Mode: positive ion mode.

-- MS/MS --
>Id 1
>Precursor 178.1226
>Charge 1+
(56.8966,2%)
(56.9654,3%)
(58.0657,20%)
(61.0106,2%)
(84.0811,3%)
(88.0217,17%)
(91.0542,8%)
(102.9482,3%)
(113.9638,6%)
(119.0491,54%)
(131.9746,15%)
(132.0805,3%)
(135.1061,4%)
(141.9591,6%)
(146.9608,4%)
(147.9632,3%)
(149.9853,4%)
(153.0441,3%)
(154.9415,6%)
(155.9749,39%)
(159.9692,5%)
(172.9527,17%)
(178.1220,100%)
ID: Composition C11H16NO+; not identified further. RT 1.1 min.

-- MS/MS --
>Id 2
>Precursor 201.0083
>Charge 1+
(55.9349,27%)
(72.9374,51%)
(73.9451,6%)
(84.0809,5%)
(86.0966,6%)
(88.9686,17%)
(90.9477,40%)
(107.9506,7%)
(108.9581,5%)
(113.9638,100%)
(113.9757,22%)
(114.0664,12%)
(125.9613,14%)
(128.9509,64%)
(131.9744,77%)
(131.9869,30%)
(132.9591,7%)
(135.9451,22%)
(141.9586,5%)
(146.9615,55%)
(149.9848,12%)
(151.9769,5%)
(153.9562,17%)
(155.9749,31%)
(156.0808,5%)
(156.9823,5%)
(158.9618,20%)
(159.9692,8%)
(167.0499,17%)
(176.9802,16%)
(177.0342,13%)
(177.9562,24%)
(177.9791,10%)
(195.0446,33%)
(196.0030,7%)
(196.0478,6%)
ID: Likely inorganic or metal-containing ion. RT 1.0 min.

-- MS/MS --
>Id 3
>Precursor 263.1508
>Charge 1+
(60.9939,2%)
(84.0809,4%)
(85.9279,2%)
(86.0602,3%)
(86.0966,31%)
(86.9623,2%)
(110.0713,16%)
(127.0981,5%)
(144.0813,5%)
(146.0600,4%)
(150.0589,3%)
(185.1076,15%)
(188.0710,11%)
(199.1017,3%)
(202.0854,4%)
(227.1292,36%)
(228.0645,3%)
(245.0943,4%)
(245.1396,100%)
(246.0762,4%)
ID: Candidate ion formulas, none certain: C13H19N4O2+, score 0.66. The first would be C13H18N4O2 as [M+H]+. Assuming C13H19N4O2+: fragments: 245.1396 C13H17N4O+, 227.1292 C13H15N4+, 188.0710 C11H10NO2+, 185.1076 C12H13N2+, 144.0813 C10H10N+, 127.0981 C5H11N4+, 110.0713 C5H8N3+, 86.0966 C5H12N+, 84.0809 C5H10N+. Neutral losses: H2O to 245.1396, 2 H2O to 227.1292. RT 1.1 min.

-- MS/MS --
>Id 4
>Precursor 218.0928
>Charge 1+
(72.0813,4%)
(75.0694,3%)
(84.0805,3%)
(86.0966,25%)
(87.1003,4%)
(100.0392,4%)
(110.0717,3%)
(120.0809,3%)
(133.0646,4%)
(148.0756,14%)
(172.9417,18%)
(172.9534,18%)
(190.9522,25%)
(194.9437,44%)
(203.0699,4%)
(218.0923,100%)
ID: Ion formula probably C11H12N3O2+. RT 1.1 min.

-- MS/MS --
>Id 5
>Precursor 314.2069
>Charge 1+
(55.0736,1%)
(56.0498,1%) <C3H6N+>
(69.0703,3%) <C5H9+>
(70.0654,9%) <C4H8N+>
(72.0810,6%) <C4H10N+>
(84.0810,15%) <C5H10N+>
(84.9598,7%)
(86.0966,8%) <C5H12N+>
(104.0529,1%)
(110.0713,7%) <C5H8N3+>
(112.1122,5%) <C7H14N+>
(114.0664,13%) <C4H8N3O+>
(114.0910,2%) <C6H12NO+>
(116.0704,2%)
(122.0965,2%) <C8H12N+>
(128.0704,1%) <C6H10NO2+>
(130.0863,6%) <C6H12NO2+>
(136.0870,2%) <C7H10N3+>
(149.0598,7%) <C9H9O2+>
(156.0772,5%) <C6H10N3O2+>
(157.0973,5%) <C7H13N2O2+>
(158.1176,2%) <C8H16NO2+>
(173.1286,5%) <C8H17N2O2+>
(182.0922,2%) <C8H12N3O2+>
(185.1292,2%) <C9H17N2O2+>
(201.1236,7%) <C9H17N2O3+>
(215.1382,1%)
(238.0326,1%)
(251.1758,13%) <C14H23N2O2+>
(264.0175,3%)
(268.2018,2%) <C14H26N3O2+>
(269.1859,32%) <C14H25N2O3+>
(282.0288,7%)
(292.0112,6%)
(310.0225,2%)
(314.2069,100%) <C15H28N3O4+ precursor>
ID: C15H28N3O4+; most likely C15H27N3O4 as [M+H]+. No structure assigned. A better scan would help confirm this. RT 1.0 min.

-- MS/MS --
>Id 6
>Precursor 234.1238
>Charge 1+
(54.9764,5%)
(70.0655,9%) <C4H8N+>
(72.0811,53%) <C4H10N+>
(84.9599,41%)
(86.0602,5%) <C4H8NO+>
(88.0216,6%)
(90.0550,10%) <C3H8NO2+>
(95.0605,64%) <C5H7N2+>
(96.0806,13%) <C6H10N+>
(99.9871,7%)
(108.0807,25%) <C7H10N+>
(113.9638,43%)
(117.9974,9%)
(127.1549,6%)
(131.9739,47%)
(147.0273,6%)
(187.0086,26%)
(190.1340,100%) <C11H16N3+>
(196.9577,7%)
(210.0247,29%)
(210.9503,28%)
(228.9616,12%)
(234.1259,10%) <C12H16N3O2+ precursor>
ID: Ion formula probably C12H16N3O2+. The call may need more than this one scan. RT 1.1 min.

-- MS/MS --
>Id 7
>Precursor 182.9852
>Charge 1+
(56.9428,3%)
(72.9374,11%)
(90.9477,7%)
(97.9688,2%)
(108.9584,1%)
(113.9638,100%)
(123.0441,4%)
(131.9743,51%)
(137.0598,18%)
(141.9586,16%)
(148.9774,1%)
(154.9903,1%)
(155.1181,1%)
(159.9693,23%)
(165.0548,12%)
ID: Likely inorganic or metal-containing ion. RT 1.1 min.

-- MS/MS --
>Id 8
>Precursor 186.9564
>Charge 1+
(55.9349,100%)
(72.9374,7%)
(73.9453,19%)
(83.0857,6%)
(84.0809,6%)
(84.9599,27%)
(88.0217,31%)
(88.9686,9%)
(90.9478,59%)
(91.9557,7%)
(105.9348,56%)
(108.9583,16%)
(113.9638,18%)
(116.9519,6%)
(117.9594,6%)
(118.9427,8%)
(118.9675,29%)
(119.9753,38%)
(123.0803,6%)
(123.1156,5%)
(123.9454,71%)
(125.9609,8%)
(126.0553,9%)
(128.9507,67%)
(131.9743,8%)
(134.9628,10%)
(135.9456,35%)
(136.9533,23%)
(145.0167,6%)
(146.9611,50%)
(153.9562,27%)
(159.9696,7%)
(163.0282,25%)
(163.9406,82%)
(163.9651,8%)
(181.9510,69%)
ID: Likely inorganic or metal-containing ion. RT 1.1 min.

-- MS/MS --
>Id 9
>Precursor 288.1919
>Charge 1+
(60.0449,4%)
(70.0656,5%) <C4H8N+>
(72.0810,100%) <C4H10N+>
(84.0809,24%) <C5H10N+>
(84.9600,6%)
(86.0965,20%) <C5H12N+>
(90.9767,18%)
(110.9367,3%)
(118.0863,16%) <C5H12NO2+>
(130.0862,9%) <C6H12NO2+>
(143.1180,57%) <C7H15N2O+>
(171.1132,45%) <C8H15N2O2+>
(189.1237,21%) <C8H17N2O3+>
(201.1224,5%)
(208.1850,4%)
(210.9272,4%)
(226.8955,5%)
(237.9089,8%)
(281.9984,4%)
ID: [M+H]+ of C13H25N3O4; a weak lead is Val-Ala-Val, CC(NC(=O)C(N)C(C)C)C(=O)NC(C(=O)O)C(C)C or something close to it. RT 1.0 min.
Chance of each structure for C13H25N3O4 [M+H]+: Val-Ala-Val, CC(NC(=O)C(N)C(C)C)C(=O)NC(C(=O)O)C(C)C: 51%; not listed: 49%

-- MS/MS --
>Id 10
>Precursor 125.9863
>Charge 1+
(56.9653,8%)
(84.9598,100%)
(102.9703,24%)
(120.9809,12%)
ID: Probably not a sample metabolite as such: calcium adduct ion, CaC3H4NO2+. RT 1.1 min.

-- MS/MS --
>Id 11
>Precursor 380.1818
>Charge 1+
(55.0548,2%)
(70.0655,3%)
(72.0811,48%) <C4H10N+>
(74.0602,1%)
(86.0971,1%)
(120.0809,100%) <C8H10N+>
(121.0844,4%)
(219.1494,44%) <C13H19N2O+>
(219.1707,1%)
(220.1536,4%)
(247.1438,10%) <C14H19N2O2+>
(281.1131,12%) <C13H17N2O5+>
ID: [M+H]+ of C18H25N3O6; a weak lead is Val-Phe-Asp, CC(C)C(N)C(=O)NC(Cc1ccccc1)C(=O)NC(CC(=O)O)C(=O)O or something close to it. Likely class: Polypeptides. RT 1.1 min.
Chance of each structure for C18H25N3O6 [M+H]+: Val-Phe-Asp, CC(C)C(N)C(=O)NC(Cc1ccccc1)C(=O)NC(CC(=O)O)C(=O)O: 63%; not listed: 37%

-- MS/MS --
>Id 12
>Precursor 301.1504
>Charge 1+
(62.9056,1%)
(64.9869,1%)
(69.0701,1%)
(70.0655,10%) <C4H8N+>
(72.0809,9%) <C4H10N+>
(84.0810,3%)
(86.0964,14%) <C5H12N+>
(86.1178,1%)
(96.9301,1%)
(114.0662,100%) <C4H8N3O+>
(115.0693,2%)
(129.1016,3%)
(130.0863,3%)
(142.0862,2%)
(166.0609,3%)
(185.1650,2%)
(211.9127,2%)
(283.1406,2%)
(301.1505,11%) <C12H21N4O5+ precursor>
ID: C12H21N4O5+; most likely C12H20N4O5 as [M+H]+. No structure assigned. RT 1.0 min.

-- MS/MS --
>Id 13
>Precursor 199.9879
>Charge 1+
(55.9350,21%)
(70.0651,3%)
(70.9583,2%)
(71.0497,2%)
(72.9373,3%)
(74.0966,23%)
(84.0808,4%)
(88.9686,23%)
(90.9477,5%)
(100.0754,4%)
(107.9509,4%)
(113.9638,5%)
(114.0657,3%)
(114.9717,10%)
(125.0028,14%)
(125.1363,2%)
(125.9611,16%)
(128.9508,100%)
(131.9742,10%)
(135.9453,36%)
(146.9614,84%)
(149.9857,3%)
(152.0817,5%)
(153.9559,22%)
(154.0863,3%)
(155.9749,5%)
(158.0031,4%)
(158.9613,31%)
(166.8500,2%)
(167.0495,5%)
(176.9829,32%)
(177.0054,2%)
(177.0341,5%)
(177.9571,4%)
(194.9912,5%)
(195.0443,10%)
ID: Likely inorganic or metal-containing ion. RT 1.2 min.

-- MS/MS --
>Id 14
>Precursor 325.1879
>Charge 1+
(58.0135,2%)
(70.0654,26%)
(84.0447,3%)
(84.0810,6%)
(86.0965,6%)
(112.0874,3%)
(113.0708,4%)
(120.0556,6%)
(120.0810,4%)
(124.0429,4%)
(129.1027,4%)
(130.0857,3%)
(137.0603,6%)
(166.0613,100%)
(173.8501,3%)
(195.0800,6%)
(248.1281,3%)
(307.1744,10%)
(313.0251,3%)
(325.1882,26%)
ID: Candidate ion formulas, none certain: C15H25N4O4+, score 0.49. Fragments with one fitting formula: 137.0603 C8H9O2+, 120.0556 C6H6N3+, 86.0965 C5H12N+, 84.0810 C5H10N+, 70.0654 C4H8N+. Commonly read as 70.0654 (proline immonium), though other structures fit. RT 1.0 min.

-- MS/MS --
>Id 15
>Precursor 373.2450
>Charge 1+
(70.0655,6%) <C4H8N+>
(72.0810,8%) <C4H10N+>
(77.1034,1%)
(84.0445,12%) <C4H6NO+>
(84.0810,7%) <C5H10N+>
(86.0965,95%) <C5H12N+>
(87.0998,2%)
(101.0710,4%)
(114.0667,2%)
(123.8640,2%)
(129.1030,2%)
(130.0501,55%) <C5H8NO3+>
(147.0765,100%) <C5H11N2O3+>
(148.0799,3%)
(149.1330,2%)
(199.1805,30%) <C11H23N2O+>
(227.1757,13%) <C12H23N2O2+>
(260.1604,8%) <C11H22N3O4+>
ID: [M+H]+ of C17H32N4O5; a weak lead is Ile-Ile-Gln, CCC(C)C(N)C(=O)NC(C(=O)NC(CCC(N)=O)C(=O)O)C(C)CC or something close to it. RT 1.1 min.
Chance of each structure for C17H32N4O5 [M+H]+: Ile-Ile-Gln, CCC(C)C(N)C(=O)NC(C(=O)NC(CCC(N)=O)C(=O)O)C(C)CC: 12%; Ile-Leu-Gln, CCC(C)C(N)C(=O)NC(CC(C)C)C(=O)NC(CCC(N)=O)C(=O)O: 4%; Leu-Leu-Gln, CC(C)CC(N)C(=O)NC(CC(C)C)C(=O)NC(CCC(N)=O)C(=O)O: 3%; not listed: 81%
